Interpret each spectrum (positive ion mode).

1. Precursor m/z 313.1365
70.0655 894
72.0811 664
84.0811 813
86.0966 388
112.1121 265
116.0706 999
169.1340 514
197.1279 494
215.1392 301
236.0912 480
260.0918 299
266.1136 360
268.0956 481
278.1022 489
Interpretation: Fragments with one fitting formula: 116.0706 C5H10NO2+, 112.1121 C7H14N+, 86.0966 C5H12N+, 84.0811 C5H10N+, 72.0811 C4H10N+, 70.0655 C4H8N+. Possible markers: 86.0966 (leucine or isoleucine immonium), 84.0811 (lysine or pipecolate immonium), 70.0655 (proline immonium). Eluted at 77 s.

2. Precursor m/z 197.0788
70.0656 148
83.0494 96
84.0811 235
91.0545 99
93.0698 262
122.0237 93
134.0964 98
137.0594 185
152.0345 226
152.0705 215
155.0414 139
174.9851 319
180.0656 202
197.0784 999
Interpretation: Fragments with one fitting formula: 93.0698 C7H9+. Eluted at 92 s.

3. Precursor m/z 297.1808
70.0656 134 C4H8N+
84.0808 182 C5H10N+
86.0965 136 C5H12N+
97.0761 73 C5H9N2+
101.0596 74 C5H9O2+
120.0807 163 C8H10N+
166.0613 81
191.1178 909 C11H15N2O+
192.1213 173
197.1286 141 C10H17N2O2+
208.0618 101
251.1029 98
254.1498 275 C14H22O4+•
297.1803 999 C15H25N2O4+ precursor
Interpretation: Composition C15H25N2O4+; not identified further. A better scan would help confirm this. Estimated probability 0.94. Eluted at 84 s.

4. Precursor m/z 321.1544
70.0653 251 C4H8N+
72.0811 296 C4H10N+
84.0808 318 C5H10N+
86.0966 225 C5H12N+
110.0715 104 C5H8N3+
116.0705 146 C5H10NO2+
120.0807 267 C8H10N+
138.0527 124 C5H6N4O+•
142.0503 103 C6H8NO3+
159.0279 98 C4H5N3O4+•
203.0927 177 C10H11N4O+
225.1207 155
303.1430 127
321.1545 999 C15H21N4O4+ precursor
Interpretation: Likely formula C15H20N4O4 ([M+H]+, ion C15H21N4O4+). A better scan would help confirm this. Estimated probability 0.83. Eluted at 86 s.
Structure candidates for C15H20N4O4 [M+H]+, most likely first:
  0.11 N=C(N)NCCCC(NC(=O)C=Cc1ccc(O)cc1)C(=O)O (in silico)
  0.89 other

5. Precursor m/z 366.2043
70.0654 326 C4H8N+
72.0810 589 C4H10N+
84.0445 111 C4H6NO+
84.0809 359 C5H10N+
86.0965 446 C5H12N+
110.0713 147 C5H8N3+
116.0705 174 C5H10NO2+
120.0807 999 C8H10N+
129.1022 102 C6H13N2O+
136.0759 256 C8H10NO+
219.1492 341 C13H19N2O+
247.1441 97 C14H19N2O2+
249.1241 110 C13H17N2O3+
281.1495 276 C14H21N2O4+ (C4H7NO lost)
Interpretation: Tentatively Val-Phe-Thr, CC(C)C(N)C(=O)NC(Cc1ccccc1)C(=O)NC(C(=O)O)C(C)O or a related isomer (C18H27N3O5, [M+H]+). Estimated probability 0.68. Eluted at 90 s.
Structure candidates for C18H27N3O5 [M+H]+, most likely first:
  0.68 Val-Phe-Thr, CC(C)C(N)C(=O)NC(Cc1ccccc1)C(=O)NC(C(=O)O)C(C)O
  0.32 other

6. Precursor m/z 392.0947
57.0703 75 C4H9+
70.0654 102 C4H8N+
71.0860 111 C5H11+
72.0810 33 C4H10N+
84.0808 130 C5H10N+
86.0966 116 C5H12N+
116.0707 104 C5H10NO2+
129.1024 27
149.0234 823 C8H5O3+
150.0267 108
167.0337 92 C8H7O4+
230.0431 32
332.0751 34 C14H15NNaO7+ (C2H4O2 lost)
392.0948 999 C16H19NNaO9+ precursor
Interpretation: Ion formula probably C16H19NNaO9+. Another ion of the same compound would help confirm this. Estimated probability 0.72. Eluted at 66 s.

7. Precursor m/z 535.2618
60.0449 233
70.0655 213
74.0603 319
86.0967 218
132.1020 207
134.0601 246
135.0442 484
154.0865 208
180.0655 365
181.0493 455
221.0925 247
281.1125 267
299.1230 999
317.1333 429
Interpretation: Fragments with one fitting formula: 86.0967 C5H12N+, 74.0603 C3H8NO+, 70.0655 C4H8N+, 60.0449 C2H6NO+. Possible markers: 86.0967 (leucine or isoleucine immonium), 70.0655 (proline immonium). Tentative formulas, best first: C27H39N2O9+ (100% of fragment height). Eluted at 91 s.

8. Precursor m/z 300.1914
70.0654 216 C4H8N+
72.0811 67 C4H10N+
84.0446 93 C4H6NO+
84.0809 153 C5H10N+
86.0966 207 C5H12N+
114.0663 999 C4H8N3O+
116.0706 240
122.0711 49 C6H8N3+
128.0706 191 C6H10NO2+
129.1024 85 C6H13N2O+
142.0864 239 C7H12NO2+
158.1177 155 C8H16NO2+
254.1866 76 C13H24N3O2+ (CH2O2 lost)
300.1916 128 C14H26N3O4+ precursor
Interpretation: Likely formula C14H25N3O4 ([M+H]+, ion C14H26N3O4+). A better scan would help confirm this. Estimated probability 0.83. Eluted at 68 s.
Structure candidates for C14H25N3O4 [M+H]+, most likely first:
  0.11 Ala-Ile-Pro, CCC(C)C(NC(=O)C(C)N)C(=O)N1CCCC1C(=O)O
  0.89 other

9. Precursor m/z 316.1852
58.0656 38
60.0449 71 C2H6NO+
70.0655 274 C4H8N+
72.0811 90 C4H10N+
84.0809 108 C5H10N+
86.0966 304 C5H12N+
87.0556 53 C3H7N2O+
116.0706 999 C5H10NO2+
117.0742 59
128.1069 44 C7H14NO+
129.1025 66 C6H13N2O+
173.1285 516 C8H17N2O2+
174.1319 40
201.1236 86 C9H17N2O3+
Interpretation: Tentatively Ser-Leu-Pro, CC(C)CC(NC(=O)C(N)CO)C(=O)N1CCCC1C(=O)O or a related isomer (C14H25N3O5, [M+H]+). Estimated probability 0.52. Eluted at 89 s.
Structure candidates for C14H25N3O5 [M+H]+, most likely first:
  0.17 Ser-Ile-Pro, CCC(C)C(NC(=O)C(N)CO)C(=O)N1CCCC1C(=O)O
  0.05 Ser-Leu-Pro, CC(C)CC(NC(=O)C(N)CO)C(=O)N1CCCC1C(=O)O
  0.05 Ile-Ser-Pro, CCC(C)C(N)C(=O)NC(CO)C(=O)N1CCCC1C(=O)O
  0.73 other

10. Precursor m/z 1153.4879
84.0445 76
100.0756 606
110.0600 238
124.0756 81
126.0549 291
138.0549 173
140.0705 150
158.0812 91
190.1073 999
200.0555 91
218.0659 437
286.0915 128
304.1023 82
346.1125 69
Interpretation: Fragments with one fitting formula: 84.0445 C4H6NO+. Eluted at 104 s.

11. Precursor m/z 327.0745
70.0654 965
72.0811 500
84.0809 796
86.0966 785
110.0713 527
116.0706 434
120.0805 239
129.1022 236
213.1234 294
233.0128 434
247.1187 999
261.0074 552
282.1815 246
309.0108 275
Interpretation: Neutral losses: SO3 to 247.1187. Fragments with one fitting formula: 120.0805 C8H10N+, 116.0706 C5H10NO2+, 86.0966 C5H12N+, 84.0809 C5H10N+, 72.0811 C4H10N+, 70.0654 C4H8N+. Possible markers: 120.0805 (phenylalanine immonium), 86.0966 (leucine or isoleucine immonium), 84.0809 (lysine or pipecolate immonium). Eluted at 91 s.

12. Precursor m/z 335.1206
70.0654 179 C4H8N+
72.0811 171 C4H10N+
84.0809 152 C5H10N+
86.0965 136 C5H12N+
116.0705 79 C5H10NO2+
120.0808 218 C8H10N+
127.0388 90 C6H7O3+
129.1025 65 C6H13N2O+
146.0601 523 C9H8NO+
174.0552 136 C10H8NO2+
192.0650 62 C10H10NO3+
275.0999 280 C12H16N2NaO4+ (C2H4O2 lost)
317.1120 84 C14H18N2NaO5+ (H2O lost)
335.1216 999 C14H20N2NaO6+ precursor
Interpretation: Ion formula probably C14H20N2NaO6+. Another ion of the same compound would help confirm this. Estimated probability 0.57. Eluted at 93 s.

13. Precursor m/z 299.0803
61.0111 838 C2H5S+
70.0654 269 C4H8N+
75.0265 494 C3H7S+
84.0445 145 C4H6NO+
84.0809 169 C5H10N+
86.0965 435 C5H12N+
97.0285 425 C5H5O2+
114.0662 572 C4H8N3O+
116.0706 999 C5H10NO2+
137.0457 169 C5H5N4O+
145.0318 670 C6H9O2S+
157.1335 457
158.1175 343
163.0425 973 C6H11O3S+
Interpretation: [M+H]+ of C11H14N4O4S; best candidate, uncertain: 5'-Methylthioinosine, CSCC1OC(n2cnc3c(=O)[nH]cnc32)C(O)C1O. Estimated probability 0.66. Eluted at 81 s.
Structure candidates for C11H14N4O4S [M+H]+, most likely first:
  0.66 5'-Methylthioinosine, CSCC1OC(n2cnc3c(=O)[nH]cnc32)C(O)C1O
  0.06 CSC1OC(Cn2cnc3c(=O)[nH]cnc32)C(O)C1O
  0.28 other

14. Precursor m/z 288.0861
70.0654 368 C4H8N+
72.0811 601
84.0809 608
86.0965 999
103.0541 415 C8H7+
107.0490 271 C7H7O+
116.0706 243
129.1023 247
130.0861 207
131.0492 614 C9H7O+
134.0601 198 C8H8NO+
140.0343 873 C6H6NO3+
144.1018 190
152.0707 985 C8H10NO2+
Interpretation: Likely formula C15H13NO5 ([M+H]+, ion C15H14NO5+). Estimated probability 0.75. Eluted at 81 s.
Structure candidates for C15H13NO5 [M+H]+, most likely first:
  0.17 O=C(OC(Cc1ccccc1)C(=O)O)c1cccnc1O (in silico)
  0.83 other

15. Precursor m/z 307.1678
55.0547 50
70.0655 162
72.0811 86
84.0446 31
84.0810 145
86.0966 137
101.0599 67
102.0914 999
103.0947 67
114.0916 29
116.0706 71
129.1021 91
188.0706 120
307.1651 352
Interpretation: Fragments with one fitting formula: 116.0706 C5H10NO2+, 86.0966 C5H12N+, 84.0810 C5H10N+, 72.0811 C4H10N+, 70.0655 C4H8N+. Possible markers: 70.0655 (proline immonium). Tentative formulas, best first: C13H27N2O4S+ (80% of fragment height). Eluted at 82 s.

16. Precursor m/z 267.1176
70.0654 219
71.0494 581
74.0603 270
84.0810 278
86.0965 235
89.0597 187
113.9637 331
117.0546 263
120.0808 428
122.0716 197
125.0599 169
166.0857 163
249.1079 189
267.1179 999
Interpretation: Neutral losses: H2O to 249.1079. Fragments with one fitting formula: 120.0808 C8H10N+, 117.0546 C5H9O3+, 89.0597 C4H9O2+, 86.0965 C5H12N+, 84.0810 C5H10N+, 74.0603 C3H8NO+, 70.0654 C4H8N+. Possible markers: 120.0808 (phenylalanine immonium), 89.0597 (polyethylene glycol unit), 86.0965 (leucine or isoleucine immonium). Eluted at 84 s.

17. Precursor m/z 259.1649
56.0499 292 C3H6N+
58.0656 248 C3H8N+
70.0655 463 C4H8N+
72.0811 384 C4H10N+
84.0445 615 C4H6NO+
84.0809 903 C5H10N+
86.0965 985 C5H12N+
120.0807 410 C8H10N+
129.1022 354 C6H13N2O+
158.1177 424 C8H16NO2+
159.0766 278 C6H11N2O3+
166.0858 266 C9H12NO2+ (C3H11NO2 lost)
214.0976 999
259.1674 369 C12H23N2O4+ precursor
Interpretation: Likely formula C12H22N2O4 ([M+H]+, ion C12H23N2O4+). Estimated probability 0.95. Eluted at 98 s.

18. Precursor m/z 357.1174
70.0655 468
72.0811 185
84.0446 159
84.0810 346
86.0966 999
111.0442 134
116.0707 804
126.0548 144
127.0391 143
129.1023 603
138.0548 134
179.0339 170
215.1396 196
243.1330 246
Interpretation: Fragments with one fitting formula: 116.0707 C5H10NO2+, 86.0966 C5H12N+, 84.0810 C5H10N+, 84.0446 C4H6NO+, 72.0811 C4H10N+, 70.0655 C4H8N+. Possible markers: 86.0966 (leucine or isoleucine immonium), 84.0810 (lysine or pipecolate immonium), 84.0446 (glutamate or glutamine fragment). Eluted at 65 s.

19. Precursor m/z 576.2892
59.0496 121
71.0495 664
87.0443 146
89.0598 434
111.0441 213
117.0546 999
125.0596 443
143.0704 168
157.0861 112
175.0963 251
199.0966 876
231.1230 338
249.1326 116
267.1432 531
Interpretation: Fragments with one fitting formula: 117.0546 C5H9O3+, 89.0598 C4H9O2+, 87.0443 C4H7O2+, 59.0496 C3H7O+. Possible markers: 89.0598 (polyethylene glycol unit). Eluted at 84 s.

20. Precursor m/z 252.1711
70.0655 133 C4H8N+
72.0811 67 C4H10N+
84.0809 136 C5H10N+
86.0965 215 C5H12N+
104.1069 136 C5H14NO+
116.0706 999 C5H10NO2+
134.0963 154 C9H12N+
151.1228 160 C9H15N2+
168.1494 69 C9H18N3+ (C4H4O2 lost)
192.1494 228 C11H18N3+ (C2H4O2 lost)
210.1601 623 C11H20N3O+ (C2H2O lost)
211.1634 79
222.0760 72
252.1723 177 C13H22N3O2+ precursor
Interpretation: Likely formula C13H21N3O2 ([M+H]+, ion C13H22N3O2+). Estimated probability 0.78. Eluted at 98 s.

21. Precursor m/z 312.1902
70.0654 747 C4H8N+
84.0809 999 C5H10N+
86.0967 751 C5H12N+
112.1117 473 C7H14N+
116.0706 873 C5H10NO2+
169.1334 825 C9H17N2O+
197.1283 612 C10H17N2O2+
208.0973 429 C11H14NO3+
236.0917 930
241.1538 582 C12H21N2O3+ (C3H5NO lost)
260.0919 552
266.1137 813
278.1013 530
312.1941 476 C15H26N3O4+ precursor
Interpretation: Likely formula C15H25N3O4 ([M+H]+, ion C15H26N3O4+). A better scan would help confirm this. Estimated probability 0.77. Eluted at 81 s.
Structure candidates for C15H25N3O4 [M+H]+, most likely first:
  0.11 Val-pro-pro, CC(C)C(N)C(=O)N1CCCC1C(=O)N1CCCC1C(=O)O
  0.06 Pro-Val-Pro, CC(C)C(NC(=O)C1CCCN1)C(=O)N1CCCC1C(=O)O
  0.83 other

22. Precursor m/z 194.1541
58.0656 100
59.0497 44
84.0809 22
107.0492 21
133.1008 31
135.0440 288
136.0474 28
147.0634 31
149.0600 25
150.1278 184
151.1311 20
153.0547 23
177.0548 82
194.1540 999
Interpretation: Ion formula probably C12H20NO+. Eluted at 105 s.

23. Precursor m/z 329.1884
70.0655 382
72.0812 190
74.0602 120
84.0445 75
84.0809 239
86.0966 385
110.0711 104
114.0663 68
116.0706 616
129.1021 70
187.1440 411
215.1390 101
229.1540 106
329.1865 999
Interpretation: Fragments with one fitting formula: 116.0706 C5H10NO2+, 86.0966 C5H12N+, 84.0809 C5H10N+, 84.0445 C4H6NO+, 74.0602 C3H8NO+, 72.0812 C4H10N+, 70.0655 C4H8N+. Possible markers: 86.0966 (leucine or isoleucine immonium), 84.0809 (lysine or pipecolate immonium), 70.0655 (proline immonium). Tentative formulas, best first: C16H29N2O3S+ (85% of fragment height). Eluted at 86 s.

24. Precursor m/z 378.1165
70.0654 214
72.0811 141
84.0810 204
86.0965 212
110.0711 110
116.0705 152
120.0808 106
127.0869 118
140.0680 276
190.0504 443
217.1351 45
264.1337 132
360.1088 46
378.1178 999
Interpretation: Fragments with one fitting formula: 120.0808 C8H10N+, 116.0705 C5H10NO2+, 86.0965 C5H12N+, 84.0810 C5H10N+, 72.0811 C4H10N+, 70.0654 C4H8N+. Possible markers: 120.0808 (phenylalanine immonium), 86.0965 (leucine or isoleucine immonium), 84.0810 (lysine or pipecolate immonium). Eluted at 72 s.

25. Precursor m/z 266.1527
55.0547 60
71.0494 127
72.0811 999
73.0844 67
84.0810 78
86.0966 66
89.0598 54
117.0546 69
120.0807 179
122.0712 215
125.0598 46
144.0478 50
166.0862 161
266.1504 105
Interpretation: Fragments with one fitting formula: 120.0807 C8H10N+, 117.0546 C5H9O3+, 89.0598 C4H9O2+, 86.0966 C5H12N+, 84.0810 C5H10N+, 72.0811 C4H10N+, 55.0547 C4H7+. Possible markers: 120.0807 (phenylalanine immonium). Tentative formulas, best first: C18H20NO+ (53% of fragment height). Eluted at 103 s.

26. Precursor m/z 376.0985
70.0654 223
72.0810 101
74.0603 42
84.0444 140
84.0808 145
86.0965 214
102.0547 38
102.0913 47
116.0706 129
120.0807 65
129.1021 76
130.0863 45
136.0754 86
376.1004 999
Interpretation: Fragments with one fitting formula: 120.0807 C8H10N+, 116.0706 C5H10NO2+, 102.0547 C4H8NO2+, 86.0965 C5H12N+, 84.0808 C5H10N+, 84.0444 C4H6NO+, 74.0603 C3H8NO+, 72.0810 C4H10N+, 70.0654 C4H8N+. Possible markers: 120.0807 (phenylalanine immonium), 86.0965 (leucine or isoleucine immonium), 84.0808 (lysine or pipecolate immonium). Tentative formulas, best first: C13H18N3O10+ (97% of fragment height). Eluted at 95 s.

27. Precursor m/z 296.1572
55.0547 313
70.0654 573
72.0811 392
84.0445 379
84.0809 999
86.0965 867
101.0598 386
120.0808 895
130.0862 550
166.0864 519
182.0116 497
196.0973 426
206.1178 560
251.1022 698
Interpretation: Fragments with one fitting formula: 86.0965 C5H12N+, 84.0809 C5H10N+, 84.0445 C4H6NO+, 72.0811 C4H10N+, 70.0654 C4H8N+, 55.0547 C4H7+. Possible markers: 86.0965 (leucine or isoleucine immonium), 84.0809 (lysine or pipecolate immonium), 84.0445 (glutamate or glutamine fragment). Eluted at 92 s.

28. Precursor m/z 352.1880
70.0655 353 C4H8N+
72.0811 367 C4H10N+
84.0445 276 C4H6NO+
84.0809 380 C5H10N+
86.0965 347 C5H12N+
116.0703 191 C5H10NO2+
120.0807 999 C8H10N+
141.0656 271 C6H9N2O2+
143.1176 223 C7H15N2O+
159.0764 320 C6H11N2O3+
166.0863 773 C9H12NO2+
177.1025 291 C10H13N2O+
223.1080 351 C11H15N2O3+
352.1848 235 C17H26N3O5+ precursor
Interpretation: Likely formula C17H25N3O5 ([M+H]+, ion C17H26N3O5+). Estimated probability 0.76. Eluted at 80 s.

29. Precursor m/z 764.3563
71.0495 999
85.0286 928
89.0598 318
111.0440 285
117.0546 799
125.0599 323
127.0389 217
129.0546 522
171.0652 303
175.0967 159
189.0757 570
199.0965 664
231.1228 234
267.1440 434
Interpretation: Fragments with one fitting formula: 117.0546 C5H9O3+, 89.0598 C4H9O2+, 85.0286 C4H5O2+, 71.0495 C4H7O+. Possible markers: 89.0598 (polyethylene glycol unit). Eluted at 105 s.

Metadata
Organism or sample type: Mus musculus
Mass spectrometer: Q Exactive
Study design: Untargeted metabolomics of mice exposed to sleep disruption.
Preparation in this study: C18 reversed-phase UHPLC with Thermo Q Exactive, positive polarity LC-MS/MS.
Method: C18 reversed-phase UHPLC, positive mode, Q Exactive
Strain: C57BL/6N
Treatment: sleep disruption (group not specified)
Data set: ONR MouseStudy
Keywords: Sleep disruption
Repository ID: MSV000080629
